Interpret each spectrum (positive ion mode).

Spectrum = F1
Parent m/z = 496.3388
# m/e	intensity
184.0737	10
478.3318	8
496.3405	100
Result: Tentative composition C24H51NO7P+. (p = 0.86). Retention 2.9 min.
Annotated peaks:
  m/z 184.0737 C5H15NO4P+
  m/z 478.3318 C24H49NO6P+ (loss of H2O)
  m/z 496.3405 C24H51NO7P+ precursor

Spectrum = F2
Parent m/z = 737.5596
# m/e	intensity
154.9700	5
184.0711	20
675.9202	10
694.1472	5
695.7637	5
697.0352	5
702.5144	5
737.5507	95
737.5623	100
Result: Tentative composition C42H78N2O6P+. Retention 7.2 min.

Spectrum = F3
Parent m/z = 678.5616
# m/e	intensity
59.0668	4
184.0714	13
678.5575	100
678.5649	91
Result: Tentative composition C37H78N2O6P+. The selected precursor is its M+1 isotope peak. Retention 8.0 min.

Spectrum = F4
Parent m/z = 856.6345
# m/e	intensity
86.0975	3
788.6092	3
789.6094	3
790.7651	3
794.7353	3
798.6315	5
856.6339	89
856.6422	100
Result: Tentative composition C48H91NO9P+. This scan alone may not settle the call. Retention 12.8 min.

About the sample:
Species: Homo sapiens
Preparation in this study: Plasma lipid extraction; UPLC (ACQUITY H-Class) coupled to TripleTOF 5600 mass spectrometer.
Run details: material: plasma
Project: Comparable plasma lipid changes in patients with high-grade cervical intraepithelial neoplasia and patients with cervical cancer
MassIVE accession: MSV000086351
